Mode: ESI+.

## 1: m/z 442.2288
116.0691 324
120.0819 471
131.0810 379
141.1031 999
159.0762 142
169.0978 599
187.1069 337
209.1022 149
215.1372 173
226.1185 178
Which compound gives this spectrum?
C19H32N5O7+; most likely C19H31N5O7 as [M+H]+. No structure assigned. Likely class: Polypeptides. A better scan would help confirm this. Estimated probability 0.80. RT = 2.2 min.
Structure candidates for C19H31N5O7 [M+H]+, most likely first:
- CC(N)C(=O)NC(CO)C(=O)N1CCCC1C(=O)NC(C)C(=O)N1CCCC1C(=O)O (in silico): 0.08
- CC(NC(=O)C1CCCN1C(=O)C(C)NC(=O)C(N)CO)C(=O)N1CCCC1C(=O)O (in silico): 0.04
- none of these: 0.88
Annotated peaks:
- 116.0691 = C5H10NO2+
- 131.0810 = C5H11N2O2+
- 159.0762 = C6H11N2O3+
- 169.0978 = C8H13N2O2+
- 187.1069 = C8H15N2O3+
- 215.1372 = C10H19N2O3+
- 226.1185 = C10H16N3O3+

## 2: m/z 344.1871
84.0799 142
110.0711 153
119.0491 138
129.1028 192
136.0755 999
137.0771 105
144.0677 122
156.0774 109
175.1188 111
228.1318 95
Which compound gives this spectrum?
Low-mass fragments fit 129.1028 C6H13N2O+, 84.0799 C5H10N+. RT = 2.6 min

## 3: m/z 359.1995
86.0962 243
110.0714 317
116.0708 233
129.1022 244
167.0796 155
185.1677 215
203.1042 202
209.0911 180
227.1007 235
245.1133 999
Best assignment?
Low-mass fragments fit 116.0708 C5H10NO2+, 86.0962 C5H12N+. Often a marker: 86.0962 (leucine or isoleucine immonium); isomers are possible. RT = 2.5 min

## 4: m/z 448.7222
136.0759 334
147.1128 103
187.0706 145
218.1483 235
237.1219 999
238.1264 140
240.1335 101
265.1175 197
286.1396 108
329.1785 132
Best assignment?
Low-mass fragments fit 136.0759 C8H10NO+. Often a marker: 136.0759 (tyrosine immonium); isomers are possible. RT = 2.7 min

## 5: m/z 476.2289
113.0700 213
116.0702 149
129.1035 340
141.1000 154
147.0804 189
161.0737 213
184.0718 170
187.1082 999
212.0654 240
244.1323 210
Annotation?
Low-mass fragments fit 116.0702 C5H10NO2+. RT = 2.5 min

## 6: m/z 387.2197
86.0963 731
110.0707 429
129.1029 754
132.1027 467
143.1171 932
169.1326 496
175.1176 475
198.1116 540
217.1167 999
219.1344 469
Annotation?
Low-mass fragments fit 132.1027 C6H14NO2+, 129.1029 C6H13N2O+, 86.0963 C5H12N+. Often a marker: 86.0963 (leucine or isoleucine immonium); isomers are possible. RT = 2.8 min

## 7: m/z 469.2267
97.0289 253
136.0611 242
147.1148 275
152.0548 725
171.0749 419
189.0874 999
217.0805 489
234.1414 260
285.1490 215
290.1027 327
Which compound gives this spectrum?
Low-mass fragments fit 97.0289 C5H5O2+. RT = 2.4 min

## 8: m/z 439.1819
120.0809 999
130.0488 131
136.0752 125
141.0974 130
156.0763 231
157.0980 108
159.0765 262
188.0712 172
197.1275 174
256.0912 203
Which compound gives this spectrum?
Low-mass fragments fit 120.0809 C8H10N+. Often a marker: 120.0809 (phenylalanine immonium); isomers are possible. RT = 2.2 min

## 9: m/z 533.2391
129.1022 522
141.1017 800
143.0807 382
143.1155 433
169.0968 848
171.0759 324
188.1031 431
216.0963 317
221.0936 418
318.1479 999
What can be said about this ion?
Not annotated. RT = 2.7 min

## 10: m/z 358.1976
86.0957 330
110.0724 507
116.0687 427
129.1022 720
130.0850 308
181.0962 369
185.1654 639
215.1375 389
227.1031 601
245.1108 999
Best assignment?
Ion formula probably C16H28N3O6+. This spectrum alone may not be enough to confirm it. Estimated probability 0.59. RT = 2.5 min.
Annotated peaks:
- 86.0957 = C5H12N+
- 116.0687 = C5H10NO2+
- 129.1022 = C6H13N2O+
- 130.0850 = C6H12NO2+
- 181.0962 = C9H13N2O2+ (C7H15NO4 lost)
- 185.1654 = C10H21N2O+ (C6H7NO5 lost)
- 215.1375 = C10H19N2O3+ (C6H9NO3 lost)
- 227.1031 = C10H15N2O4+ (C6H13NO2 lost)
- 245.1108 = C10H17N2O5+ (C6H11NO lost)

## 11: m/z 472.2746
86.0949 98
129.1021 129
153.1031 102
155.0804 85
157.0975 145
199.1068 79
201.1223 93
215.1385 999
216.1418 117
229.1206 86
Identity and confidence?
Low-mass fragments fit 86.0949 C5H12N+. RT = 2.8 min

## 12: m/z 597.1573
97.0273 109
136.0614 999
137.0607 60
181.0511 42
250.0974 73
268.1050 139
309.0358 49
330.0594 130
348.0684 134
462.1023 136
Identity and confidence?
Tentatively Nc1ncnc2c1ncn2C1OC(COP(=O)(O)OC2C(CO)OC(n3cnc4c(N)ncnc43)C2O)C(O)C1O or a related isomer (C20H25N10O10P, [M+H]+). Likely class: Purine nucleotides. Estimated probability 0.51. RT = 2.3 min.
Structure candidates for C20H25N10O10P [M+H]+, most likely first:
- Nc1ncnc2c1ncn2C1OC(COP(=O)(O)OC2C(CO)OC(n3cnc4c(N)ncnc43)C2O)C(O)C1O: 0.21
- Nc1ncnc2c1ncn2C1OC(COP(=O)(O)OC2C(O)C(CO)OC2n2cnc3c(N)ncnc32)C(O)C1O: 0.12
- none of these: 0.67
Annotated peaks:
- 97.0273 = C5H5O2+
- 136.0614 = C5H6N5+

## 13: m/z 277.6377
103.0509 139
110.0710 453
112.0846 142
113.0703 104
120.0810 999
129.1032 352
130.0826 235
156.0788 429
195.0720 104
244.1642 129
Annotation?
No annotation. RT = 2.5 min

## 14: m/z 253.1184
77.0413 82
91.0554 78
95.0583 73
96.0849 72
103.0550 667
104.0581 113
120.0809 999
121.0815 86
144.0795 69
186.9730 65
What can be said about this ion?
Likely H-Phe-Ser-OH, NC(Cc1ccccc1)C(=O)NC(CO)C(=O)O or a close isomer (C12H16N2O4, [M+H]+). Likely class: Carboxylic acids and derivatives. Estimated probability 0.71. RT = 1.6 min.
Structure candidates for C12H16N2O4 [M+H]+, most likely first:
- H-Phe-Ser-OH, NC(Cc1ccccc1)C(=O)NC(CO)C(=O)O: 0.71
- none of these: 0.29
Annotated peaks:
- 103.0550 = C8H7+ (C4H10N2O4 lost)
- 120.0809 = C8H10N+ (C4H7NO4 lost)
- 144.0795 = C10H10N+ (C2H7NO4 lost)

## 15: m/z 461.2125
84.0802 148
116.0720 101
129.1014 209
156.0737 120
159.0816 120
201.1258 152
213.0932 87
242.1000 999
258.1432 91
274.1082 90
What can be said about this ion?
Low-mass fragments fit 84.0802 C5H10N+. RT = 1.2 min

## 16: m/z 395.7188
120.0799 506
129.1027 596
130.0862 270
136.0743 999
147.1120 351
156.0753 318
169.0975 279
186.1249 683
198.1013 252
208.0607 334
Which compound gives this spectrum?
Low-mass fragments fit 129.1027 C6H13N2O+, 120.0799 C8H10N+. Often a marker: 120.0799 (phenylalanine immonium); isomers are possible. RT = 2.6 min

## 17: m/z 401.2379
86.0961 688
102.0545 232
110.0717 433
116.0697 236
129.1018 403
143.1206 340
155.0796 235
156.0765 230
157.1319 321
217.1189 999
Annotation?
Ion formula probably C18H33N4O6+. This spectrum alone may not be enough to confirm it. Estimated probability 0.64. RT = 2.7 min.
Annotated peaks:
- 86.0961 = C5H12N+
- 102.0545 = C4H8NO2+
- 110.0717 = C5H8N3+
- 116.0697 = C5H10NO2+
- 129.1018 = C6H13N2O+
- 155.0796 = C7H11N2O2+
- 156.0765 = C6H10N3O2+
- 157.1319 = C8H17N2O+
- 217.1189 = C9H17N2O4+ (C9H16N2O2 lost)

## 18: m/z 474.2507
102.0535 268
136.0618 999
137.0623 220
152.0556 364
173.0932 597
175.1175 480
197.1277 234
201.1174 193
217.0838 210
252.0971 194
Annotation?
Ion formula probably C20H36N5O8+. This spectrum alone may not be enough to confirm it. Estimated probability 0.55. RT = 2.4 min.
Annotated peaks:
- 102.0535 = C4H8NO2+
- 136.0618 = C5H6N5+
- 175.1175 = C6H15N4O2+
- 197.1277 = C10H17N2O2+
- 217.0838 = C13H13O3+
- 252.0971 = C11H14N3O4+

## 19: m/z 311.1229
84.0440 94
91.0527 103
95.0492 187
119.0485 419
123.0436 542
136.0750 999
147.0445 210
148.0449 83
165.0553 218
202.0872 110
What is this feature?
[M+H]+ of C14H18N2O6, probably Glutamyltyrosine, NC(CCC(=O)NC(Cc1ccc(O)cc1)C(=O)O)C(=O)O. Likely class: Carboxylic acids and derivatives. Estimated probability 0.89. RT = 1.2 min.
Structure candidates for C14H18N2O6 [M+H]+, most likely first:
- Glutamyltyrosine, NC(CCC(=O)NC(Cc1ccc(O)cc1)C(=O)O)C(=O)O: 0.89
- none of these: 0.11
Annotated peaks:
- 84.0440 = C4H6NO+
- 91.0527 = C7H7+ benzyl/tropylium
- 95.0492 = C6H7O+ from *c1ccc(O)cc1
- 119.0485 = C8H7O+ (C6H12N2O5 lost)
- 123.0436 = C7H7O2+ (C7H12N2O4 lost)
- 136.0750 = C8H10NO+ tyrosine immonium
- 147.0445 = C9H7O2+ (C5H12N2O4 lost)
- 165.0553 = C9H9O3+ from *C(Cc1ccc(O)cc1)C(=O)O

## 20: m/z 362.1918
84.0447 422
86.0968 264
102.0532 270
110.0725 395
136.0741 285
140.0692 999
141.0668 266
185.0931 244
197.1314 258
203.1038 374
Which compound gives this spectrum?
Low-mass fragments fit 102.0532 C4H8NO2+, 86.0968 C5H12N+, 84.0447 C4H6NO+. Often a marker: 86.0968 (leucine or isoleucine immonium), 84.0447 (glutamate or glutamine fragment); isomers are possible. RT = 2.5 min

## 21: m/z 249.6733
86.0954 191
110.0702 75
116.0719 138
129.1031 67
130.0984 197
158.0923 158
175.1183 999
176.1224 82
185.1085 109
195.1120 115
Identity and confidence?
No confident match or formula. RT = 2.6 min

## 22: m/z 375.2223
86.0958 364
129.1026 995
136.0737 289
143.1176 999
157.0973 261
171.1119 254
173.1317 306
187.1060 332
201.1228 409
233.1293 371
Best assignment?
Low-mass fragments fit 173.1317 C13H17+, 129.1026 C6H13N2O+, 86.0958 C5H12N+. Often a marker: 86.0958 (leucine or isoleucine immonium); isomers are possible. Ranked ion formulas (unconfirmed): C16H31N4O6+ (96% of fragment height). RT = 2.7 min

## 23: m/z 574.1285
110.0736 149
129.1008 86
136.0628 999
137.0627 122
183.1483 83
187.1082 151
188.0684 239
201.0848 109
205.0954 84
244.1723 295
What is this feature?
Ion formula probably C19H25N7O12P+. A better scan would help confirm this. Estimated probability 0.85. RT = 2.3 min.
Structure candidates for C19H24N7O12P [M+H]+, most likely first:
- Nc1ncnc2c1ncn2C1OC(CO)C(OP(=O)(O)OCC2OC(n3ccc(=O)[nH]c3=O)C(O)C2O)C1O: 0.15
- Uridylyladenosine, Nc1ncnc2c1ncn2C1OC(COP(=O)(O)OC2C(CO)OC(n3ccc(=O)[nH]c3=O)C2O)C(O)C1O: 0.06
- Nc1ncnc2c1ncn2C1OC(COP(=O)(O)OC2C(O)C(CO)OC2n2ccc(O)nc2=O)C(O)C1O: 0.05
- none of these: 0.74
Annotated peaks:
- 129.1008 = C6H13N2O+
- 187.1082 = C8H15N2O3+

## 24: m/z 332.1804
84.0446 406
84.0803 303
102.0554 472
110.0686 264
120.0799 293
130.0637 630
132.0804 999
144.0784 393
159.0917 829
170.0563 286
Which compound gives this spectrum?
Ion formula probably C14H26N3O6+. A better scan would help confirm this. Estimated probability 0.73. RT = 2.5 min.
Structure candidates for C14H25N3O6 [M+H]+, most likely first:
- Ala-Glu-Ile, CCC(C)C(NC(=O)C(CCC(=O)O)NC(=O)C(C)N)C(=O)O: 0.09
- Glu-Ala-Leu, CC(C)CC(NC(=O)C(C)NC(=O)C(N)CCC(=O)O)C(=O)O: 0.08
- Ile-Glu-Ala, CCC(C)C(N)C(=O)NC(CCC(=O)O)C(=O)NC(C)C(=O)O: 0.03
- Glu-Ala-Ile, CCC(C)C(NC(=O)C(C)NC(=O)C(N)CCC(=O)O)C(=O)O: 0.03
- none of these: 0.77
Annotated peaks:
- 84.0446 = C4H6NO+
- 84.0803 = C5H10N+
- 102.0554 = C4H8NO2+
- 120.0799 = C8H10N+
- 130.0637 = C9H8N+
- 132.0804 = C9H10N+
- 159.0917 = C10H11N2+ (C4H15NO6 lost)

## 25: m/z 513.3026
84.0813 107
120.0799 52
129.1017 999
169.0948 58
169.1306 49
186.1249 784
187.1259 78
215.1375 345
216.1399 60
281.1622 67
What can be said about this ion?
C23H41N6O7+; most likely C23H40N6O7 as [M+H]+. No structure assigned. Estimated probability 0.79. RT = 2.5 min.
Structure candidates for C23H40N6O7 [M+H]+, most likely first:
- CC(=O)NC(C)C(=O)NCC(=O)NC(CCCCN)C(=O)N1CCCC1C(=O)NC(C(=O)O)C(C)C (in silico): 0.13
- none of these: 0.87
Annotated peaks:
- 84.0813 = C5H10N+
- 120.0799 = C8H10N+
- 129.1017 = C6H13N2O+
- 215.1375 = C10H19N2O3+

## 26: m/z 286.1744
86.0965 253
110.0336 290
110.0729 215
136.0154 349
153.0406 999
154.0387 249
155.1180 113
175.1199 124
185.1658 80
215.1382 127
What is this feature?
Low-mass fragments fit 155.1180 C8H15N2O+, 110.0336 C4H4N3O+, 86.0965 C5H12N+. Often a marker: 86.0965 (leucine or isoleucine immonium); isomers are possible. RT = 1.1 min

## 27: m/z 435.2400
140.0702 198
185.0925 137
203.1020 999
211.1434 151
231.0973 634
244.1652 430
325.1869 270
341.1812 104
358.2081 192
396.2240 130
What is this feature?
Likely magnesium adduct ion: MgC15H38N3O8Na+. Estimated probability 0.59. RT = 2.8 min

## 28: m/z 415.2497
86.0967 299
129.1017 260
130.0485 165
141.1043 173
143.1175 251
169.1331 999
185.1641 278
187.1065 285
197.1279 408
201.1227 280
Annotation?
Low-mass fragments fit 86.0967 C5H12N+. Often a marker: 86.0967 (leucine or isoleucine immonium); isomers are possible. RT = 2.7 min

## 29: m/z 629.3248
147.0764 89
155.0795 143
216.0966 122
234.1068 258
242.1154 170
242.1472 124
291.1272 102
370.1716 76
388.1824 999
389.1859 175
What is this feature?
C26H45N8O10+; most likely C26H44N8O10 as [M+H]+. No structure assigned. Estimated probability 0.73. RT = 2.1 min.
Annotated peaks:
- 147.0764 = C5H11N2O3+

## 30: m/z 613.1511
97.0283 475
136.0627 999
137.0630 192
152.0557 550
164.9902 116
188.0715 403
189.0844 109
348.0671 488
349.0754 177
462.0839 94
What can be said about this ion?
Tentatively Nc1nc2c(ncn2C2OC(CO)C(O)C2OP(=O)(O)OCC2OC(n3cnc4c(N)ncnc43)C(O)C2O)c(=O)[nH]1 or a related isomer (C20H25N10O11P, [M+H]+). Likely class: Purine nucleotides. Estimated probability 0.50. RT = 2.3 min.
Structure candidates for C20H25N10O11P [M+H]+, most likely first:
- Nc1nc2c(ncn2C2OC(COP(=O)(O)OC3C(CO)OC(n4cnc5c(N)ncnc54)C3O)C(O)C2O)c(=O)[nH]1: 0.23
- Nc1nc2c(ncn2C2OC(CO)C(O)C2OP(=O)(O)OCC2OC(n3cnc4c(N)ncnc43)C(O)C2O)c(=O)[nH]1: 0.16
- Nc1nc2c(ncn2C2OC(CO)C(OP(=O)(O)OCC3OC(n4cnc5c(N)ncnc54)C(O)C3O)C2O)c(=O)[nH]1: 0.09
- COC1OC(n2cnc3c(N)ncnc32)C(O)C1OP(=O)(O)OCC1OC(n2cnc3c(=O)[nH]c(N)nc32)C(O)C1O: 0.04
- N=C1N=C2C(N=CN2C2OC(CO)C(OP(=O)(O)OCC3OC(n4cnc5c(N)ncnc54)C(O)C3O)C2O)C(=O)N1: 0.04
- none of these: 0.44
Annotated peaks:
- 97.0283 = C5H5O2+

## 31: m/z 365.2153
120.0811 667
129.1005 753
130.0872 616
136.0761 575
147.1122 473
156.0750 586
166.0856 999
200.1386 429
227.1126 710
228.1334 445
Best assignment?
Low-mass fragments fit 136.0761 C8H10NO+, 120.0811 C8H10N+. Often a marker: 136.0761 (tyrosine immonium), 120.0811 (phenylalanine immonium); isomers are possible. RT = 2.8 min

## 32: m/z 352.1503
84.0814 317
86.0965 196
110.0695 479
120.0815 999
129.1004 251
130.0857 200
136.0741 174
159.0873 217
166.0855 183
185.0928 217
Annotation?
C16H22N3O6+; most likely C16H21N3O6 as [M+H]+. No structure assigned. A better scan would help confirm this. Estimated probability 0.71. RT = 2.7 min.
Structure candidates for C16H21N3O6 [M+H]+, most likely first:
- Glu-Gly-Phe, NC(CCC(=O)O)C(=O)NCC(=O)NC(Cc1ccccc1)C(=O)O: 0.19
- Gly-Glu-Phe, NCC(=O)NC(CCC(=O)O)C(=O)NC(Cc1ccccc1)C(=O)O: 0.09
- Glu-Phe-Gly, NC(CCC(=O)O)C(=O)NC(Cc1ccccc1)C(=O)NCC(=O)O: 0.04
- none of these: 0.68
Annotated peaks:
- 84.0814 = C5H10N+
- 86.0965 = C5H12N+
- 110.0695 = C5H8N3+
- 120.0815 = C8H10N+
- 129.1004 = C6H13N2O+
- 130.0857 = C6H12NO2+
- 136.0741 = C8H10NO+
- 166.0855 = C9H12NO2+ (C7H10N2O4 lost)

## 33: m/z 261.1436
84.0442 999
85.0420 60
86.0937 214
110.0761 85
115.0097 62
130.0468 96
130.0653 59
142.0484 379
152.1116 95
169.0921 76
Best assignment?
C11H21N2O5+; most likely C11H20N2O5 as [M+H]+. No structure assigned. Likely class: Carboxylic acids and derivatives. Estimated probability 0.89. RT = 2.3 min.
Structure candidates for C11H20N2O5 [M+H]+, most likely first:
- gamma-Glutamylleucine, CC(C)CC(NC(=O)CCC(N)C(=O)O)C(=O)O: 0.13
- gamma-Glu-Ile, CCC(C)C(NC(=O)CCC(N)C(=O)O)C(=O)O: 0.03
- none of these: 0.84
Annotated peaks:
- 84.0442 = C4H6NO+ (C7H15NO4 lost)
- 130.0653 = C9H8N+ (C2H13NO5 lost)
- 142.0484 = C6H8NO3+ (C5H13NO2 lost)

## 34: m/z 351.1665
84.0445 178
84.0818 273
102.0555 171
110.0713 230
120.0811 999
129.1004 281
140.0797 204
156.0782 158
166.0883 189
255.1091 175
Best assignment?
Low-mass fragments fit 120.0811 C8H10N+, 102.0555 C4H8NO2+, 84.0445 C4H6NO+. Often a marker: 120.0811 (phenylalanine immonium), 84.0445 (glutamate or glutamine fragment); isomers are possible. RT = 2.6 min

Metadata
Organism: Mus musculus
Acquired on: maXis
Method: C18 reverse phase, ESI positive, maXis Impact HD
Material: duodenum
Treatment: gavage of Glycocholic acid
Health: healthy
Background: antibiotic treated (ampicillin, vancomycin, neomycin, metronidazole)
Extract: methanol-water (7:3)
Data set: Antibiotic Mice All Tissue
Tags: Antibiotics, Bile Acids, Mice tissue
